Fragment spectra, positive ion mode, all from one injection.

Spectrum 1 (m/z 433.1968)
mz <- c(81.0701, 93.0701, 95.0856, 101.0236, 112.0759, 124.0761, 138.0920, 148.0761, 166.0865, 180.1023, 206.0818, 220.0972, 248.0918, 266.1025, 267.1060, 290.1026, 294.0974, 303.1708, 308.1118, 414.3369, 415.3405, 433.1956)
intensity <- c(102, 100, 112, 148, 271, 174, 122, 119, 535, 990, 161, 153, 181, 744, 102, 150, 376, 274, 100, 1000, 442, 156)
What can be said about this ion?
Composition C22H29N2O7+; not identified further. This scan alone may not settle the call. (p = 0.93). Retention 3.6 min.
Fragment ions: 81.0701 = C6H9+; 93.0701 = C7H9+; 95.0856 = C7H11+; 101.0236 = C4H5O3+; 112.0759 = C6H10NO+; 124.0761 = C7H10NO+; 138.0920 = C8H12NO+; 148.0761 = C9H10NO+; 166.0865 = C9H12NO2+; 180.1023 = C10H14NO2+; 206.0818 = C11H12NO3+; 220.0972 = C12H14NO3+; 248.0918 = C13H14NO4+; 266.1025 = C13H16NO5+; 290.1026 = C15H16NO5+; 294.0974 = C14H16NO6+; 303.1708 = C17H23N2O3+; 433.1956 = C22H29N2O7+ precursor

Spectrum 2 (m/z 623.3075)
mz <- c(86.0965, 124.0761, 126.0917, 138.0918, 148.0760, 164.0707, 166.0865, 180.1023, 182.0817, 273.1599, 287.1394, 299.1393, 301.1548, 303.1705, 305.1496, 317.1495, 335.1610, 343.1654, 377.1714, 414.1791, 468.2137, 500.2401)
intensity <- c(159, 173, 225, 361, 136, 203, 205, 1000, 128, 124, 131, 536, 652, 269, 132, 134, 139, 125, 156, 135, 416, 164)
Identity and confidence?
Tentative composition C33H43N4O8+. This ion alone may not settle the call. (p = 0.66). Retention 3.6 min.
Fragment ions: 86.0965 = C5H12N+; 124.0761 = C7H10NO+; 126.0917 = C7H12NO+; 138.0918 = C8H12NO+; 148.0760 = C9H10NO+; 164.0707 = C9H10NO2+; 166.0865 = C9H12NO2+; 180.1023 = C10H14NO2+; 182.0817 = C9H12NO3+; 273.1599 = C16H21N2O2+; 287.1394 = C16H19N2O3+; 299.1393 = C17H19N2O3+; 301.1548 = C17H21N2O3+; 303.1705 = C17H23N2O3+; 305.1496 = C16H21N2O4+; 317.1495 = C17H21N2O4+; 335.1610 = C17H23N2O5+; 343.1654 = C19H23N2O4+; 377.1714 = C19H25N2O6+; 414.1791 = C22H26N2O6+•; 468.2137 = C25H30N3O6+; 500.2401 = C26H34N3O7+

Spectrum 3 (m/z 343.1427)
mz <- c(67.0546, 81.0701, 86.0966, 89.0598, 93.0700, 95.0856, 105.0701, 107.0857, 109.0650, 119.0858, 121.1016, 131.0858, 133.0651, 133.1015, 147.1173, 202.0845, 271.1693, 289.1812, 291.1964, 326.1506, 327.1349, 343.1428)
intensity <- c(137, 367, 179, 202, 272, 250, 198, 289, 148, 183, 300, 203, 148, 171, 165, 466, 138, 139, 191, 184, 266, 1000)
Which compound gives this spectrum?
Fragments with one fitting formula: 147.1173 C11H15+, 133.1015 C10H13+, 131.0858 C10H11+, 121.1016 C9H13+, 119.0858 C9H11+, 109.0650 C7H9O+, 107.0857 C8H11+, 105.0701 C8H9+, 95.0856 C7H11+, 93.0700 C7H9+, 89.0598 C4H9O2+, 86.0966 C5H12N+, 81.0701 C6H9+, 67.0546 C5H7+. Retention 3.6 min.

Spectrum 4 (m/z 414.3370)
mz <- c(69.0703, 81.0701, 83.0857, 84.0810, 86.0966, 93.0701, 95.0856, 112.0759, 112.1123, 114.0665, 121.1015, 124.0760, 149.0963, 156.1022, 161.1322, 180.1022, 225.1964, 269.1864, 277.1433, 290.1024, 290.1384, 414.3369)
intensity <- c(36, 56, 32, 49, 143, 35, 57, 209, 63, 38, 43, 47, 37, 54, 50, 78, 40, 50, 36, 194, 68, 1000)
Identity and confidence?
Tentative composition C27H44NO2+. (p = 0.53). Retention 3.6 min.
Fragment ions: 69.0703 = C5H9+; 81.0701 = C6H9+; 83.0857 = C6H11+; 84.0810 = C5H10N+; 86.0966 = C5H12N+; 93.0701 = C7H9+; 95.0856 = C7H11+; 112.0759 = C6H10NO+; 112.1123 = C7H14N+; 121.1015 = C9H13+; 124.0760 = C7H10NO+; 149.0963 = C10H13O+; 156.1022 = C8H14NO2+; 161.1322 = C12H17+; 180.1022 = C10H14NO2+; 414.3369 = C27H44NO2+ precursor

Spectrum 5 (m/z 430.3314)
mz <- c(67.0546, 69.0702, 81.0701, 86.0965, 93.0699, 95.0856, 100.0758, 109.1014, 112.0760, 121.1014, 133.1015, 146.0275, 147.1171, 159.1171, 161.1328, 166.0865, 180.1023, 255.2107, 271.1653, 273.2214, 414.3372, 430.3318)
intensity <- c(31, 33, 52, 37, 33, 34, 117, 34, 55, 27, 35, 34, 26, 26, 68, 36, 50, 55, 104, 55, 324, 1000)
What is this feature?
Tentative composition C27H44NO3+. (p = 0.55). Retention 3.6 min.
Fragment ions: 67.0546 = C5H7+; 69.0702 = C5H9+; 81.0701 = C6H9+; 86.0965 = C5H12N+; 93.0699 = C7H9+; 95.0856 = C7H11+; 100.0758 = C5H10NO+; 109.1014 = C8H13+; 112.0760 = C6H10NO+; 121.1014 = C9H13+; 133.1015 = C10H13+; 147.1171 = C11H15+; 159.1171 = C12H15+; 161.1328 = C12H17+; 166.0865 = C9H12NO2+; 180.1023 = C10H14NO2+; 255.2107 = C19H27+; 273.2214 = C19H29O+; 430.3318 = C27H44NO3+ precursor

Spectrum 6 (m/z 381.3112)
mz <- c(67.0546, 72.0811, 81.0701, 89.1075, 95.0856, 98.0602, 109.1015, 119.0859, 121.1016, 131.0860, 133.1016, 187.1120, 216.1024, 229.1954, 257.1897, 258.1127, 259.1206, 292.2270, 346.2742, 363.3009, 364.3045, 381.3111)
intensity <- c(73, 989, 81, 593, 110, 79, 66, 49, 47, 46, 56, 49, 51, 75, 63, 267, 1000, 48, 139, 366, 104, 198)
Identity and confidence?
Ion C22H41N2O3+, likely [M+H]+ of C22H40N2O3; structure open. (p = 0.81). Retention 3.6 min.
Fragment ions: 67.0546 = C5H7+; 72.0811 = C4H10N+; 81.0701 = C6H9+; 89.1075 = C4H13N2+; 95.0856 = C7H11+; 98.0602 = C5H8NO+; 109.1015 = C8H13+; 119.0859 = C9H11+; 121.1016 = C9H13+; 131.0860 = C10H11+; 133.1016 = C10H13+; 187.1120 = C13H15O+; 292.2270 = C18H30NO2+ (C4H11NO lost); 346.2742 = C22H36NO2+ (H2O + NH3 lost); 363.3009 = C22H39N2O2+ (H2O lost); 381.3111 = C22H41N2O3+ precursor

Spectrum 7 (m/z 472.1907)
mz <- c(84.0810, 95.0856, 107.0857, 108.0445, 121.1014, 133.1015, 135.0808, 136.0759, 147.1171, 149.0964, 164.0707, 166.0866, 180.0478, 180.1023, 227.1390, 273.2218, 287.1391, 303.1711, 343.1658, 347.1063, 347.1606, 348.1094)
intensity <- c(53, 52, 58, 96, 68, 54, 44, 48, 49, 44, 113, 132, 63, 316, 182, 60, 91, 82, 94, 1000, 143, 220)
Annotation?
Ranked ion formulas (unconfirmed): C24H30N3O5S+, score 0.56. If right, neutral C24H29N3O5S, [M+H]+. Assuming C24H30N3O5S+: peaks explained: 347.1606 C18H23N2O5+, 347.1063 C17H19N2O4S+, 343.1658 C19H23N2O4+, 303.1711 C17H23N2O3+, 287.1391 C16H19N2O3+, 227.1390 C11H19N2O3+, 180.1023 C10H14NO2+, 180.0478 C9H10NOS+, 166.0866 C9H12NO2+, 164.0707 C9H10NO2+, 149.0964 C10H13O+, 147.1171 C11H15+, 136.0759 C8H10NO+, 135.0808 C9H11O+, 133.1015 C10H13+, 121.1014 C9H13+, 108.0445 C6H6NO+, 107.0857 C8H11+, 95.0856 C7H11+, 84.0810 C5H10N+. Retention 3.6 min.

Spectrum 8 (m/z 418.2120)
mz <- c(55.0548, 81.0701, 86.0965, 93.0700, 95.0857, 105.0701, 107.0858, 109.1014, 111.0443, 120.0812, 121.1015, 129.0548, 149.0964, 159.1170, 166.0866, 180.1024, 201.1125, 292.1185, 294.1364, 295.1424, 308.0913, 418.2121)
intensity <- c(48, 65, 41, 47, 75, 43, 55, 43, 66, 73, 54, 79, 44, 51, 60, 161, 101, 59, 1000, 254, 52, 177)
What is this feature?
Fragments with one fitting formula: 166.0866 C9H12NO2+, 159.1170 C12H15+, 129.0548 C6H9O3+, 121.1015 C9H13+, 120.0812 C8H10N+, 111.0443 C6H7O2+, 107.0858 C8H11+, 95.0857 C7H11+, 81.0701 C6H9+. Retention 3.6 min.

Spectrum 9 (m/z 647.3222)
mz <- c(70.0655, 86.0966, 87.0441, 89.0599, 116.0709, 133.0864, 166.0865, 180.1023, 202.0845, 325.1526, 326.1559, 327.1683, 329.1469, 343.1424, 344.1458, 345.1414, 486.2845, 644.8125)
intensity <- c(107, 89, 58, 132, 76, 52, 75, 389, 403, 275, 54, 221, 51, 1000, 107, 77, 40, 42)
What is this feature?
Fragments with one fitting formula: 133.0864 C6H13O3+, 116.0709 C5H10NO2+, 89.0599 C4H9O2+, 87.0441 C4H7O2+, 86.0966 C5H12N+, 70.0655 C4H8N+. Retention 3.6 min.

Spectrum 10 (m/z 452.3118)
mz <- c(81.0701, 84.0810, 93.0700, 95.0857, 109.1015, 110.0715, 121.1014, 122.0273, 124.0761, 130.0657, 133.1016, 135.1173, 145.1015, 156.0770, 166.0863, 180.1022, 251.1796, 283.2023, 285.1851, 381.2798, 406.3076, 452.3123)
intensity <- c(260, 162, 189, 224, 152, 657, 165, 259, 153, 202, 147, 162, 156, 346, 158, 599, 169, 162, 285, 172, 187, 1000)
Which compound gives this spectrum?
Ion C24H42N3O5+, likely [M+H]+ of C24H41N3O5; structure open. This scan alone may not settle the call. (p = 0.76). Retention 3.6 min.
Structure candidates for C24H41N3O5 [M+H]+, most likely first: 0.09 O=C(O)CCCCCCCCCCCCCCCCC(=O)NC(Cc1cnc[nH]1)C(=O)O (in silico); 0.05 O=C(CCCCCCCC1OC1CCCCCCCCO)NC(Cc1cnc[nH]1)C(=O)O (in silico); 0.86 none of these
Fragment ions: 81.0701 = C6H9+; 84.0810 = C5H10N+; 93.0700 = C7H9+; 95.0857 = C7H11+; 109.1015 = C8H13+; 110.0715 = C5H8N3+; 121.1014 = C9H13+; 124.0761 = C7H10NO+; 130.0657 = C9H8N+; 133.1016 = C10H13+; 135.1173 = C10H15+; 145.1015 = C11H13+; 156.0770 = C6H10N3O2+; 166.0863 = C9H12NO2+; 180.1022 = C10H14NO2+; 283.2023 = C15H27N2O3+; 406.3076 = C23H40N3O3+ (CH2O2 lost); 452.3123 = C24H42N3O5+ precursor

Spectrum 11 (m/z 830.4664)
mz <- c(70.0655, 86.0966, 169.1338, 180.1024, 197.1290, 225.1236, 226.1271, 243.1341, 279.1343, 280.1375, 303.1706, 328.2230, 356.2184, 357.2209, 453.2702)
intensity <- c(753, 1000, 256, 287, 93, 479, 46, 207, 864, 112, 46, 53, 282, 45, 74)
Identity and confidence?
Ion C41H64N7O11+, likely [M+H]+ of C41H63N7O11; structure open. (p = 0.82). Retention 3.5 min.
Fragment ions: 70.0655 = C4H8N+; 86.0966 = C5H12N+; 169.1338 = C9H17N2O+; 180.1024 = C10H14NO2+; 197.1290 = C10H17N2O2+; 225.1236 = C11H17N2O3+; 243.1341 = C11H19N2O4+; 279.1343 = C14H19N2O4+; 303.1706 = C17H23N2O3+; 328.2230 = C16H30N3O4+; 356.2184 = C17H30N3O5+

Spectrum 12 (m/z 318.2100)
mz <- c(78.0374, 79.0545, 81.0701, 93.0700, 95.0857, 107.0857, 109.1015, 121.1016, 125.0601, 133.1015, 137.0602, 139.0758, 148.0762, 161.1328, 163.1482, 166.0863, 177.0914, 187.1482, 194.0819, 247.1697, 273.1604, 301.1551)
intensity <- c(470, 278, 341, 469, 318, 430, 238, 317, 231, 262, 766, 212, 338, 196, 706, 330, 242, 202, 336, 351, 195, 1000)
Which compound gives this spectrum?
Fragments with one fitting formula: 109.1015 C8H13+, 107.0857 C8H11+, 95.0857 C7H11+, 93.0700 C7H9+, 81.0701 C6H9+, 79.0545 C6H7+. Retention 3.6 min.

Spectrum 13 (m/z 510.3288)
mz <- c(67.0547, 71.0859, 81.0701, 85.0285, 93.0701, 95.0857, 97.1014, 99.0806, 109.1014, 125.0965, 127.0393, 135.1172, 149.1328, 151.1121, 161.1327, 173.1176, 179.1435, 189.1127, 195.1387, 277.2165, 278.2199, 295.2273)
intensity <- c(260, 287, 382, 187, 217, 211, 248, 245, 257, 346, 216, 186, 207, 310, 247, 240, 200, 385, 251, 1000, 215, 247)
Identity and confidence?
Ion C24H48NO10+, likely [M+NH4]+ of C24H44O10; structure open. (p = 0.89). Retention 3.6 min.
Fragment ions: 67.0547 = C5H7+; 71.0859 = C5H11+; 81.0701 = C6H9+; 85.0285 = C4H5O2+; 93.0701 = C7H9+; 95.0857 = C7H11+; 97.1014 = C7H13+; 99.0806 = C6H11O+; 109.1014 = C8H13+; 125.0965 = C8H13O+; 127.0393 = C6H7O3+; 135.1172 = C10H15+; 149.1328 = C11H17+; 151.1121 = C10H15O+; 161.1327 = C12H17+; 173.1176 = C9H17O3+; 179.1435 = C12H19O+; 189.1127 = C9H17O4+; 195.1387 = C12H19O2+; 277.2165 = C18H29O2+

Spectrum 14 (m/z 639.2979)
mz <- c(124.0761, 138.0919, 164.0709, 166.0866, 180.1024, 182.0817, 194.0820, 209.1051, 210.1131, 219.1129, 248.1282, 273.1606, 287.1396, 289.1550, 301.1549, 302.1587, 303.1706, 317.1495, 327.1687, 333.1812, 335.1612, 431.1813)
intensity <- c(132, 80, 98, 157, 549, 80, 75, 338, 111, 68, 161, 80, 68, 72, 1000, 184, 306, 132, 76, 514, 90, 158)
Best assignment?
Fragments with one fitting formula: 166.0866 C9H12NO2+, 138.0919 C8H12NO+, 124.0761 C7H10NO+. Retention 3.6 min.

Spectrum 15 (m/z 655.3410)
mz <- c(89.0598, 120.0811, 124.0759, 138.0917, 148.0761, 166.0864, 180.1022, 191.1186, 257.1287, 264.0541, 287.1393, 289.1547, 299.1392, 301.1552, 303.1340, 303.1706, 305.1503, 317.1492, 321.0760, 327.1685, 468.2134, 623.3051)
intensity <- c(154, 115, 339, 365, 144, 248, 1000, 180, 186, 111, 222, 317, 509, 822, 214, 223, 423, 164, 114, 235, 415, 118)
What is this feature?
Fragments with one fitting formula: 138.0917 C8H12NO+, 124.0759 C7H10NO+, 120.0811 C8H10N+, 89.0598 C4H9O2+. Ranked ion formulas (unconfirmed): C27H51N4O14+, score 0.11. Retention 3.6 min.

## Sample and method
Organism or sample type: Homo sapiens
MS platform: Q Exactive
Preparation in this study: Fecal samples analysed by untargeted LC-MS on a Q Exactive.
Run details: material: feces; clinical group: inflammatory bowel disease
Title: IBD Stool Samples Metabolomics
MassIVE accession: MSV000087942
